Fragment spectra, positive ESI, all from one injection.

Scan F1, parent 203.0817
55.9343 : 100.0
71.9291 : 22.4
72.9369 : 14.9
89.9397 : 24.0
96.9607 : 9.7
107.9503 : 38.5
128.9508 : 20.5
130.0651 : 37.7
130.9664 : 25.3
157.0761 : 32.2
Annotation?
Ion formula probably C11H11N2O2+. Much of the strong signal is not assigned to this ion. tR 1.4 min.

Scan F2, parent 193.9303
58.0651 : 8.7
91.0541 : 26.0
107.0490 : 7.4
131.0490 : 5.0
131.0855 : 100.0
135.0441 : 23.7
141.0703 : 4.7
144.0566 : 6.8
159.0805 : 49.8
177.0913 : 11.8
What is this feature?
No confident formula. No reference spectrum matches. tR 1.4 min.

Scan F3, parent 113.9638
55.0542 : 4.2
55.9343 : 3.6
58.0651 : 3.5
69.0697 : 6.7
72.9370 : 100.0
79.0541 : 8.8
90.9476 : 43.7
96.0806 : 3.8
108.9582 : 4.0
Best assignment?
Likely iron adduct ion: FeC2H4NO+. Confidence 0.97. tR 1.4 min.

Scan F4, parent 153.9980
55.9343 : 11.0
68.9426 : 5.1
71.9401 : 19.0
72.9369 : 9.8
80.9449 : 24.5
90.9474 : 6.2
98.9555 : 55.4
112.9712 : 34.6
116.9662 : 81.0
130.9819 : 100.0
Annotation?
Likely inorganic or metal-containing ion. Confidence 0.80. tR 1.2 min.

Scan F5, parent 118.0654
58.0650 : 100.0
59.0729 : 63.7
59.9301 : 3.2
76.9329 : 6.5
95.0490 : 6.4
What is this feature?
Ion formula C8H8N+; adduct and structure open. tR 1.2 min.

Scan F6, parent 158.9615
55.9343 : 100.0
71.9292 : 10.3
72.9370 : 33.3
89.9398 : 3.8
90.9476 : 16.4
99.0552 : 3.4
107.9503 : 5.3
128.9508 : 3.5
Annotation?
Likely inorganic or metal-containing ion. Confidence 0.80. tR 1.3 min.

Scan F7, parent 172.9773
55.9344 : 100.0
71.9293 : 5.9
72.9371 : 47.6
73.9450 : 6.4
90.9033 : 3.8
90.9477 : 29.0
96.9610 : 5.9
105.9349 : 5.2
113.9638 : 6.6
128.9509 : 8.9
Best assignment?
Likely inorganic or metal-containing ion. Confidence 0.80. tR 1.3 min.

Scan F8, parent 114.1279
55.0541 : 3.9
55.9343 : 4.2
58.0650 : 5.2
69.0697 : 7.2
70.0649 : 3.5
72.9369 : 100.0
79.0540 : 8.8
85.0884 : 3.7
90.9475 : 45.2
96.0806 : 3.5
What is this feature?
Ion formula probably C7H16N+. Much of the strong signal is not assigned to this ion. tR 1.5 min.

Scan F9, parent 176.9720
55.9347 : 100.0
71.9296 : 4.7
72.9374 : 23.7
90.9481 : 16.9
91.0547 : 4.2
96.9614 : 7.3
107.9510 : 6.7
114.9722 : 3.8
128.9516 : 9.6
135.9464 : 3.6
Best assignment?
Likely inorganic or metal-containing ion. Confidence 0.80. tR 1.4 min.

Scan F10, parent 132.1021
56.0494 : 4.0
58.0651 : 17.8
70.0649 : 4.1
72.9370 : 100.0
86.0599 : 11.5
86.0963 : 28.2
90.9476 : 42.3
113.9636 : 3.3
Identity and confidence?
Ion C6H14NO2+, likely [M+H]+ of C6H13NO2; structure open. Much of the strong signal is not assigned to this ion. tR 1.3 min.

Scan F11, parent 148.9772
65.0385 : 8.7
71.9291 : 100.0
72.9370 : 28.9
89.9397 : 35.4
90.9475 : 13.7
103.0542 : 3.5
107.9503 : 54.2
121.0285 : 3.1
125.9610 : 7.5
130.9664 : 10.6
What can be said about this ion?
Likely inorganic or metal-containing ion. Confidence 0.80. tR 1.3 min.

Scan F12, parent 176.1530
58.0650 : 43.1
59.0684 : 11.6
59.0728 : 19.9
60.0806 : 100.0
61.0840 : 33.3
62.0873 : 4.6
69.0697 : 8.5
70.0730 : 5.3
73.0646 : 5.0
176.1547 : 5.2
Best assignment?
No confident formula. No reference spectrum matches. tR 1.4 min.

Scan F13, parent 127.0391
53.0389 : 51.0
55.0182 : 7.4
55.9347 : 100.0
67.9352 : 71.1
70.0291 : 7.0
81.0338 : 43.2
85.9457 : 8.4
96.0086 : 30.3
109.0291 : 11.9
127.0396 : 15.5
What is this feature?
Ion formula C6H7O3+; adduct and structure open. Much of the strong signal is not assigned to this ion. tR 1.3 min.

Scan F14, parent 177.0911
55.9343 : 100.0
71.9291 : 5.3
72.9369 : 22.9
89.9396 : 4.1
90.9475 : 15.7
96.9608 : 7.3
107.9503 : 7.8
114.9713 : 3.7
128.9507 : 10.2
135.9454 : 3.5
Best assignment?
Ion formula C11H13O2+; adduct and structure open. This ion alone may not settle the call. Much of the strong signal is not assigned to this ion. tR 1.4 min.

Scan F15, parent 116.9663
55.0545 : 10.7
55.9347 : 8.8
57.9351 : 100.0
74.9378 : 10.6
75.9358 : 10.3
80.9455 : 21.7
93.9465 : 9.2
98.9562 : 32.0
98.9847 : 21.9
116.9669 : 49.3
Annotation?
Likely inorganic or metal-containing ion. Confidence 0.80. tR 1.1 min.

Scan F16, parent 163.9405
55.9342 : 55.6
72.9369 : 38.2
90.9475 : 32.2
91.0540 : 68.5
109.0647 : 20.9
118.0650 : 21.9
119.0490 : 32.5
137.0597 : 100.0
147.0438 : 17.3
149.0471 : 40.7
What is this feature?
Likely inorganic or metal-containing ion. This scan alone may not settle the call. Confidence 0.78. tR 1.2 min.

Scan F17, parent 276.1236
70.0651 : 11.5 = C4H8N+
98.0600 : 29.0 = C5H8NO+
162.8775 : 10.4
175.0390 : 12.1 = C10H7O3+
180.8884 : 42.1
190.0263 : 43.5 = C10H6O4+•
190.8727 : 9.5
205.0500 : 100.0 = C11H9O4+ loss of C4H9N
208.8837 : 39.1
226.8948 : 15.4
What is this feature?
[M+H]+ of C15H17NO4; a weak lead is COc1cc2c(cc1C=CC(=O)N1CCCC1)OCO2 or something close to it. Confidence 0.50. tR 1.2 min.
Possible structures for C15H17NO4 [M+H]+ (probability): 0.23 COc1cc2c(cc1C=CC(=O)N1CCCC1)OCO2 | 0.05 COc1cc(C=CC(=O)N2CCCC2)cc2c1OCO2 | 0.72 none of these

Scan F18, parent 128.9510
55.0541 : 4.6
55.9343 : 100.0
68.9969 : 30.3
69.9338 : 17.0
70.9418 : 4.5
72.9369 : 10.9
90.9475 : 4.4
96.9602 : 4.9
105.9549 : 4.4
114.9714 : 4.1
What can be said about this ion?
Likely inorganic or metal-containing ion. Confidence 0.80. tR 1.1 min.

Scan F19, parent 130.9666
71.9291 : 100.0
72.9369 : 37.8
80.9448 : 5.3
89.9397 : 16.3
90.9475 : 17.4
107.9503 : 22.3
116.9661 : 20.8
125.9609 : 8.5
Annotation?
Likely inorganic or metal-containing ion. Confidence 0.80. tR 1.5 min.

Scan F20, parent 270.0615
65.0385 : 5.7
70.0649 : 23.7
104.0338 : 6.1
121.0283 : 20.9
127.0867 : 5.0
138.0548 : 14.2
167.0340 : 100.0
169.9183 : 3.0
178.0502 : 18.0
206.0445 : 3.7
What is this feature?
Tentative formulas, best first: C11H12NO7+ (score 0.89, explains 82%). Top candidate: [M+H]+ of C11H11NO7. If C11H12NO7+: main product ions: 178.0502 C9H8NO3+, 167.0340 C8H7O4+, 138.0548 C7H8NO2+, 121.0283 C7H5O2+, 104.0338 C3H6NO3+, 70.0649 C4H8N+, 65.0385 C5H5+. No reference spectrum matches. tR 1.4 min.

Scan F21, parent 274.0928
56.0494 : 38.8 = C3H6N+
60.0443 : 100.0 = C2H6NO+
67.0541 : 56.2 = C5H7+
82.0650 : 64.3 = C5H8N+
83.0490 : 68.8 = C5H7O+
93.0333 : 20.0 = C6H5O+
100.0756 : 63.9 = C5H10NO+
101.0596 : 27.4 = C5H9O2+
110.0600 : 64.6 = C6H8NO+
142.0863 : 48.3 = C7H12NO2+
Annotation?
Ion formula probably C11H16NO7+. Confidence 0.50. tR 1.3 min.

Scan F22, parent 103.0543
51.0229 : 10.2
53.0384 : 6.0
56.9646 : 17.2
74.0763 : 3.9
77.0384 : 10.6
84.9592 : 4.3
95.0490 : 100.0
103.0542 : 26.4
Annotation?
Ion formula C8H7+; adduct and structure open. This scan alone may not settle the call. Much of the strong signal is not assigned to this ion. tR 1.2 min.

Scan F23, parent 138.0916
55.9343 : 100.0
77.0384 : 4.9 = C6H5+ loss of C2H7NO
91.0541 : 25.0 = C7H7+ loss of CH5NO
93.0697 : 22.5 = C7H9+ loss of CH3NO
95.0490 : 23.2 = C6H7O+ loss of C2H5N
103.0541 : 27.5 = C8H7+ loss of H2O + NH3
121.0647 : 32.5 = C8H9O+ loss of NH3
What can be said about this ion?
Ion formula C8H12NO+; adduct and structure open. Likely class: Benzene and substituted derivatives. Confidence 1.00. tR 1.2 min.

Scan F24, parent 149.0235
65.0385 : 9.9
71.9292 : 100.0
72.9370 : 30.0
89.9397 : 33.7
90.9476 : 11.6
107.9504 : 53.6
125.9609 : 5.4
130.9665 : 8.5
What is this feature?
Likely inorganic or metal-containing ion. Confidence 0.80. tR 1.1 min.

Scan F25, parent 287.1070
88.0392 : 5.5 = C3H6NO2+
91.0540 : 6.0 = C7H7+
119.0491 : 7.0 = C8H7O+
135.0441 : 7.8 = C8H7O2+
151.0215 : 11.4 = C8H7OS+
153.0369 : 13.8 = C8H9OS+
165.0787 : 66.7 = C9H11NO2+•
166.0323 : 100.0 = C8H8NOS+
181.0323 : 12.4 = C9H9O2S+
207.0481 : 11.0 = C11H11O2S+ loss of CH8N2O2
What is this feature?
Ion C12H19N2O4S+, likely [M+H]+ of C12H18N2O4S; structure open. Likely class: Carboxylic acids and derivatives. This scan alone may not settle the call. Confidence 0.86. tR 1.3 min.

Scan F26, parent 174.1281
55.9343 : 21.5
56.9348 : 9.5
58.0650 : 40.0 = C3H8N+
59.0728 : 19.8
60.0806 : 100.0 = C3H10N+
69.0696 : 12.5 = C5H9+
72.9370 : 14.5
73.0646 : 7.7
118.0651 : 13.5 = C8H8N+ loss of C4H8
132.0807 : 19.0 = C9H10N+ loss of C3H6
What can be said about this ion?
Ion C12H16N+, likely [M+H]+ of C12H15N; structure open. Confidence 0.79. tR 1.4 min.

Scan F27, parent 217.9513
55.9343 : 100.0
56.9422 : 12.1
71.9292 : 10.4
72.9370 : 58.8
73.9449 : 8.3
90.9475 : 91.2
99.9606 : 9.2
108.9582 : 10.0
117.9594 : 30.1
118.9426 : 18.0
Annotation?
Likely inorganic or metal-containing ion. Confidence 0.80. tR 1.2 min.

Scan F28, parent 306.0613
162.0552 : 9.1 = C9H8NO2+
176.0346 : 10.7 = C9H6NO3+
188.0344 : 38.2 = C10H6NO3+
190.0500 : 100.0 = C10H8NO3+
198.0551 : 8.9 = C12H8NO2+
214.0506 : 15.5 = C12H8NO3+ loss of C2H4O4
216.0659 : 11.7 = C12H10NO3+ loss of C2H2O4
218.0453 : 22.1 = C11H8NO4+ loss of C3H4O3
220.0372 : 11.6 = C11H8O5+•
235.0613 : 15.6
What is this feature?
Ion formula probably C14H12NO7+. Confidence 0.54. tR 1.3 min.

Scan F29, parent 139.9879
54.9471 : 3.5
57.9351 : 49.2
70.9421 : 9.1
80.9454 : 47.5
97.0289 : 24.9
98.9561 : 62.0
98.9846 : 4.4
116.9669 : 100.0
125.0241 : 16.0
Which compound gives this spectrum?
Likely inorganic or metal-containing ion. This scan alone may not settle the call. Confidence 0.78. tR 1.5 min.

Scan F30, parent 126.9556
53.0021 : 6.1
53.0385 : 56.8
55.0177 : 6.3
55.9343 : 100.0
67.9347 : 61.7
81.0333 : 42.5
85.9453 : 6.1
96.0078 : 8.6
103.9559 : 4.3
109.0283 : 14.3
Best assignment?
No confident formula. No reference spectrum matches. tR 1.4 min.

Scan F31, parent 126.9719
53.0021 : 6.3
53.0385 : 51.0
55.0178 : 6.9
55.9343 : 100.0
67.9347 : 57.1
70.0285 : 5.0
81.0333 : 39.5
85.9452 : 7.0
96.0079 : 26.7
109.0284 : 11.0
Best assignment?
Likely iron adduct ion: FeC3H5NO+. Confidence 0.97. tR 1.4 min.

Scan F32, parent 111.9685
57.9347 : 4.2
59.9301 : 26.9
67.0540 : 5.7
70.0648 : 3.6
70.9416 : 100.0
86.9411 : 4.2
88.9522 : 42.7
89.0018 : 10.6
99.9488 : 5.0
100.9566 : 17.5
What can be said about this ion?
Likely inorganic or metal-containing ion. Confidence 0.80. tR 1.2 min.

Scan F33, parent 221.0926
55.9344 : 18.8
94.0650 : 17.7 = C6H8N+
107.9503 : 7.0
128.9505 : 7.1
130.0652 : 100.0 = C9H8N+ loss of C2H5NO3
130.9660 : 8.5
132.0444 : 68.5 = C8H6NO+ loss of C3H7NO2
157.0761 : 32.6 = C10H9N2+ loss of CH2O2 + H2O
158.0601 : 99.6 = C10H8NO+ loss of CH5NO2
175.0868 : 19.2 = C10H11N2O+ loss of CH2O2
What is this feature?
[M+H]+ of C11H12N2O3; best candidate, uncertain: Oxindolylalanine, NC(CC1C(=O)Nc2ccccc21)C(=O)O. Confidence 0.54. tR 1.2 min.
Possible structures for C11H12N2O3 [M+H]+ (probability): 0.54 Oxindolylalanine, NC(CC1C(=O)Nc2ccccc21)C(=O)O | 0.06 O=C(O)C1CC2c3ccccc3NOC2N1 | 0.05 O=C(O)C1CC2(O)c3ccccc3NC2N1 | 0.35 none of these

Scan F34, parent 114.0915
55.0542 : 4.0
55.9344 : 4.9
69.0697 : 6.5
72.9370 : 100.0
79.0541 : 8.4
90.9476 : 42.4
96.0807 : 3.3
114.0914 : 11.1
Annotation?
Ion formula probably C6H12NO+. Much of the strong signal is not assigned to this ion. tR 1.2 min.

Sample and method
Species: Piper
Instrument: Orbitrap ID-X
Preparation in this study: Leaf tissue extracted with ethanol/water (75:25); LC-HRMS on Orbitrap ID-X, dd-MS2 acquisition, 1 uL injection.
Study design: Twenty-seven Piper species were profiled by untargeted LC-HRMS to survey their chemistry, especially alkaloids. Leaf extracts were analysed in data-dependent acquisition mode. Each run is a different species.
Material: leaf
Method: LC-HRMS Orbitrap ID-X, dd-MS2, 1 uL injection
Extract: ethanol/water 75:25
Dataset: Piper Plants LC-HRMS Screening
Repository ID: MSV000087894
